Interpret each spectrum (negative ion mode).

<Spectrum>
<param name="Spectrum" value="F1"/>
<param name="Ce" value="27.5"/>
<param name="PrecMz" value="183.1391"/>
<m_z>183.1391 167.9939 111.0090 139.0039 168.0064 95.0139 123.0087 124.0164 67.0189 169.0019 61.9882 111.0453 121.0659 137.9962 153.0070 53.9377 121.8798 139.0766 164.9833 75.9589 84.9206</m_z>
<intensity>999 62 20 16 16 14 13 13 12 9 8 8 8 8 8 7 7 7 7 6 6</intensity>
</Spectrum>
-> Tentative composition C11H19O2-.

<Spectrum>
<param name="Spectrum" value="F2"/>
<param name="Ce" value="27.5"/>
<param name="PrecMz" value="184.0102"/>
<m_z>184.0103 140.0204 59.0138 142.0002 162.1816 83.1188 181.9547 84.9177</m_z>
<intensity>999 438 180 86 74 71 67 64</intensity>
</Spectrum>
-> Precursor loses C2H2O to 142.0002, CO2 to 140.0204. No formula scored well. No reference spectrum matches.

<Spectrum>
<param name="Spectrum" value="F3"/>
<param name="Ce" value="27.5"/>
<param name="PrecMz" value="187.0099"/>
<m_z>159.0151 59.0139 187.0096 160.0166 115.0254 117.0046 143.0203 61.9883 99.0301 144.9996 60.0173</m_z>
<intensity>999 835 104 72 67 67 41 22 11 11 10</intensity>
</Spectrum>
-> Precursor loses CO to 159.0151. No formula scored well. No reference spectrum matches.

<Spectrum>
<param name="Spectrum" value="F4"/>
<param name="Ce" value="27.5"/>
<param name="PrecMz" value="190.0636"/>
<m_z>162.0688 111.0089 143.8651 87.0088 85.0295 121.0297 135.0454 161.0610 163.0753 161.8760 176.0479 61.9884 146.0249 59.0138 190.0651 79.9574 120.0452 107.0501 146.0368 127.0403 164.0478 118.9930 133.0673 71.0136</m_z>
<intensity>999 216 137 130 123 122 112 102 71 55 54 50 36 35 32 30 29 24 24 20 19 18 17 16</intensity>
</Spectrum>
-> Precursor loses CO to 162.0688. Small ions: 111.0089 C5H3O3-, 85.0295 C4H5O2-. Formula candidates: C7H13NO3P- (score 0.64, explains 74%). The first would be C7H14NO3P as [M-H]-. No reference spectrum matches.

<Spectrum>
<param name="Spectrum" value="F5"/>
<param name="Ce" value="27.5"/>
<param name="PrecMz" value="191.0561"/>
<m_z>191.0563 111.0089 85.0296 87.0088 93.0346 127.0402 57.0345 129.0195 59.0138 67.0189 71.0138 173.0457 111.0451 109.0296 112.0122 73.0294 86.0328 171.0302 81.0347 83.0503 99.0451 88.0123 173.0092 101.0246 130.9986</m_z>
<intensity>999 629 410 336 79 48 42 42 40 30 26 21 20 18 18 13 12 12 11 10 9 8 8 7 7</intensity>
<ann>"C7H11O6- (precursor)" "C5H3O3- (loss of C2H8O3)" "C4H5O2- (loss of C3H6O4)" "C3H3O3- (loss of C4H8O3)" "C6H5O- (loss of CH6O5)" "C6H7O3- (loss of CH2O2 + H2O)" "C3H5O- (loss of C4H6O5)" "C5H5O4- (loss of C2H6O2)" "C2H3O2- acetate or sugar cross-ring ion" "C4H3O- (loss of C3H8O5)" "C3H3O2- (loss of C4H8O4)" "" "" "" "" "" "" "" "" "" "" "" "" "" ""</ann>
</Spectrum>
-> [M-H]- of C7H12O6, probably Quinic acid, O=C(O)C1(O)CC(O)C(O)C(O)C1. Class: Organooxygen compounds. (p = 0.82).
Chance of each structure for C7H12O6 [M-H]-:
Quinic acid, O=C(O)C1(O)CC(O)C(O)C(O)C1 (82%)
none of these (18%)

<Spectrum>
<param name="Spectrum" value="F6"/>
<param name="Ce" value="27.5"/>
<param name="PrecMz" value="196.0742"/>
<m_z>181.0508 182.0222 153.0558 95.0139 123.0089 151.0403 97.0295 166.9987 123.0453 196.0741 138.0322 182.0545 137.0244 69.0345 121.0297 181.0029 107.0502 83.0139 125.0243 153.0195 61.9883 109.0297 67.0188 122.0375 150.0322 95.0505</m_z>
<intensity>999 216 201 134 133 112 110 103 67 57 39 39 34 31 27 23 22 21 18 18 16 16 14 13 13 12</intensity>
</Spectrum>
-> Small ions: 97.0295 C5H5O2-, 95.0139 C5H3O2-. Formula candidates: C6H15NO4P- (score 0.55, explains 78%). The first would be C6H16NO4P as [M-H]-. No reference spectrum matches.

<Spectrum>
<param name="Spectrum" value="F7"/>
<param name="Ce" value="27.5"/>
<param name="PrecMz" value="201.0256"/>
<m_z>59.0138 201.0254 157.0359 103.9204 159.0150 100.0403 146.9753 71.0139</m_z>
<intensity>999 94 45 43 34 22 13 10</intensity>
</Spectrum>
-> Formula candidates: C5H13O4S2- (score 0.16, explains 56%). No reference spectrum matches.

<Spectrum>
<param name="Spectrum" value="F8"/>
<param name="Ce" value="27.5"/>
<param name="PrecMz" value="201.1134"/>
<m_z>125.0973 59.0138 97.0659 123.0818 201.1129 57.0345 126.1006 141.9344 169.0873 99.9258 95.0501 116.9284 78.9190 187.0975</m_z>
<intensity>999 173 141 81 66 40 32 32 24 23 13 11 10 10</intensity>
<ann>"C8H13O- (loss of C2H4O3)" "C2H3O2- (loss of C8H14O2)" "C6H9O- (loss of C4H8O3)" "C8H11O- (loss of C2H6O3)" "C10H17O4- (precursor)" "C3H5O- (loss of C7H12O3)" "" "" "" "" "" "" "" ""</ann>
</Spectrum>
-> Tentatively COC(=O)CCCCCCCC(=O)O (C10H18O4, [M-H]-). (p = 0.68).
Chance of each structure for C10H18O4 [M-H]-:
COC(=O)CCCCCCCC(=O)O (68%)
none of these (32%)

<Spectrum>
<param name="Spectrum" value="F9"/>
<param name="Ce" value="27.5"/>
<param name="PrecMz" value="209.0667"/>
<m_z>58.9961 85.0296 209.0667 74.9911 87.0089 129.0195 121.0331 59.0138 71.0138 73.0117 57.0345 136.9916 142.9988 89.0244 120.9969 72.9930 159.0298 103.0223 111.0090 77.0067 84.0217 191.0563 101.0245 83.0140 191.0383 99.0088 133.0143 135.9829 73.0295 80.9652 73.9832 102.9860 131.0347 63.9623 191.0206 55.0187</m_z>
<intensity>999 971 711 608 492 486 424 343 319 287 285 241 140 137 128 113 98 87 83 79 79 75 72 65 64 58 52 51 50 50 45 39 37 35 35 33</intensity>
<ann>"" "C4H5O2- (loss of C3H8O5)" "C7H13O7- (precursor)" "" "C3H3O3- (loss of C4H10O4)" "C5H5O4- (loss of C2H8O3)" "" "C2H3O2- (loss of C5H10O5)" "C3H3O2- (loss of C4H10O5)" "" "C3H5O- (loss of C4H8O6)" "" "C5H3O5- (loss of C2H10O2)" "C3H5O3- (loss of C4H8O4)" "" "C2HO3- (loss of C5H12O4)" "C6H7O5- (loss of CH6O2)" "" "C5H3O3- (loss of C2H10O4)" "" "" "C7H11O6- (loss of H2O)" "C4H5O3- (loss of C3H8O4)" "C4H3O2- (loss of C3H10O5)" "" "C4H3O3- (loss of C3H10O4)" "C4H5O5- (loss of C3H8O2)" "" "C3H5O2- (loss of C4H8O5)" "" "" "" "" "" "" ""</ann>
</Spectrum>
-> Ion C7H13O7-, likely [M-H]- of C7H14O7; structure open. Class: Organooxygen compounds. (p = 0.91).

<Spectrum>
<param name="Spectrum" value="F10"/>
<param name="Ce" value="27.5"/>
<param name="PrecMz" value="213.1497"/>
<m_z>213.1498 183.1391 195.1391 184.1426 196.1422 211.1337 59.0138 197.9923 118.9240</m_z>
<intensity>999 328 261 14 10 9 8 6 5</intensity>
<ann>"C12H21O3- (precursor)" "C11H19O2- (loss of CH2O)" "C12H19O2- (loss of H2O)" "" "" "" "" "" ""</ann>
</Spectrum>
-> Ion C12H21O3-, likely [M-H]- of C12H22O3; structure open. (p = 1.00).

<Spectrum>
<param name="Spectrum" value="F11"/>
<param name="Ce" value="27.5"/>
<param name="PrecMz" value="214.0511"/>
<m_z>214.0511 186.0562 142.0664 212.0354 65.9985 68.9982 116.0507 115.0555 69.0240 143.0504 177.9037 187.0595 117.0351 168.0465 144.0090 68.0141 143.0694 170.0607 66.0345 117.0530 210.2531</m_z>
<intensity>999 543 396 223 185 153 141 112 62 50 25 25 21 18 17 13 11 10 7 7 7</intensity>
<ann>"C12H8NO3- (precursor)" "C11H8NO2- (loss of CO)" "C10H8N- (loss of C2O3)" "" "C3NO- (loss of C9H8O2)" "C3HO2- (loss of C9H7NO)" "C8H6N- (loss of C4H2O3)" "C9H7- (loss of C3HNO3)" "" "C10H7O- (loss of C2HNO2)" "" "" "" "" "" "" "" "" "" "" ""</ann>
</Spectrum>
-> Tentatively Citridone K, O=Cc1c(O)c(-c2ccccc2)c[nH]c1=O (C12H9NO3, [M-H]-). Class: Pyridines and derivatives. (p = 0.69).
Chance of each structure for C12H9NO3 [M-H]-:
Citridone K, O=Cc1c(O)c(-c2ccccc2)c[nH]c1=O (69%)
none of these (31%)

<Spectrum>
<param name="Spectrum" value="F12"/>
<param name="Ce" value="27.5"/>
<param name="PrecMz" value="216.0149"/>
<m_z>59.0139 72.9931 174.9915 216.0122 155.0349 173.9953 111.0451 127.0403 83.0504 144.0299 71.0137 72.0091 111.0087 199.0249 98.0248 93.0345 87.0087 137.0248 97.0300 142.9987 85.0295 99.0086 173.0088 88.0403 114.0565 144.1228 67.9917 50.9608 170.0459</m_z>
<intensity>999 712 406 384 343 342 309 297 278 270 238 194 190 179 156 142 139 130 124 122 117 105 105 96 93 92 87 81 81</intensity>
<ann>"C2H3O2- (loss of C5H3NO5)" "C2HO3- (loss of C5H5NO4)" "" "" "" "" "" "" "" "C5H6NO4- (loss of C2O3)" "C3H3O2- (loss of C4H3NO5)" "C2H2NO2- (loss of C5H4O5)" "C5H3O3- (loss of C2H3NO4)" "" "C4H4NO2- (loss of C3H2O5)" "" "C3H3O3- (loss of C4H3NO4)" "" "C5H5O2- (loss of C2HNO5)" "C5H3O5- (loss of C2H3NO2)" "C4H5O2- (loss of C3HNO5)" "C4H3O3- (loss of C3H3NO4)" "C6H5O6- (loss of HNCO)" "" "" "" "" "" ""</ann>
</Spectrum>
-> Ion C7H6NO7-, likely [M-H]- of C7H7NO7; structure open. (p = 0.75).
Chance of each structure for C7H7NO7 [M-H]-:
O=C=NC(O)(CO)C1OC(=O)C(O)=C1O (4%)
N#COC(=O)C(O)C1OC(=O)C(O)C1O (4%)
O=C(O)C1=CC=C(O)C(O)([N+](=O)[O-])C1O (3%)
none of these (89%)

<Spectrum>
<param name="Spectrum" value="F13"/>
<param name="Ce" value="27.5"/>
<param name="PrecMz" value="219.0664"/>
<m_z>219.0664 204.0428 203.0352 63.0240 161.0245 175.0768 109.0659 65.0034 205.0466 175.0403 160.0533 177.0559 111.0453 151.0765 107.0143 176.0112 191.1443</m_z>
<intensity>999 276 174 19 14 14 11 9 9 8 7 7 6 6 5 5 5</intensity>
<ann>"C12H11O4- (precursor)" "C11H8O4-•" "C11H7O4- (loss of CH4)" "C5H3- (loss of C7H8O4)" "C9H5O3- (loss of C3H6O)" "C11H11O2- (loss of CO2)" "" "" "" "" "" "" "" "" "" "" ""</ann>
</Spectrum>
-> Ion C12H11O4-, likely [M-H]- of C12H12O4; structure open. (p = 0.82).

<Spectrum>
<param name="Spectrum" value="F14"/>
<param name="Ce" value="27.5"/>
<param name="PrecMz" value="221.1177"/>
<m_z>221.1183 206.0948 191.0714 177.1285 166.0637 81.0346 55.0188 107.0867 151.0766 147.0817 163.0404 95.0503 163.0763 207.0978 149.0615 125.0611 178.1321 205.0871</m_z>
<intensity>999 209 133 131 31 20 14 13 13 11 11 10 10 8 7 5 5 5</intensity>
<ann>"C13H17O3- (precursor)" "C12H14O3-•" "C11H11O3- (loss of C2H6)" "C12H17O- (loss of CO2)" "C9H10O3-•" "C5H5O- (loss of C8H12O2)" "C3H3O- (loss of C10H14O2)" "C8H11- (loss of C5H6O3)" "C9H11O2- (loss of C4H6O)" "C10H11O- (loss of C3H6O2)" "C9H7O3- (loss of C4H10)" "C6H7O- (loss of C7H10O2)" "C10H11O2- (loss of C3H6O)" "" "" "" "" ""</ann>
</Spectrum>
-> Tentative composition C13H17O3-. (p = 0.90).

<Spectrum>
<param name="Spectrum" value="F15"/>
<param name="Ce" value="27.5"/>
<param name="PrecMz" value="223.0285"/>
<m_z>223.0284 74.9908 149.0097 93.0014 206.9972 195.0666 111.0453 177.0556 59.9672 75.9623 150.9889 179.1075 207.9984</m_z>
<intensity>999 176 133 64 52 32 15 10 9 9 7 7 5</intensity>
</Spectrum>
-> Formula candidates: C7H11O6S- (score 0.74, explains 75%). The first would be C7H12O6S as [M-H]-. If C7H11O6S-: fragment formulas: 206.9972 C6H7O6S-, 149.0097 C4H5O6-, 111.0453 C6H7O2-, 93.0014 C2H5O2S-, 74.9908 C2H3OS-. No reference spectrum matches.

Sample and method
Source given for the study: Callistemon rigidus
Acquired on: Q Exactive
Dataset: Reference metabolome of Callistemon rigidus, several tissues, redundant spectra removed
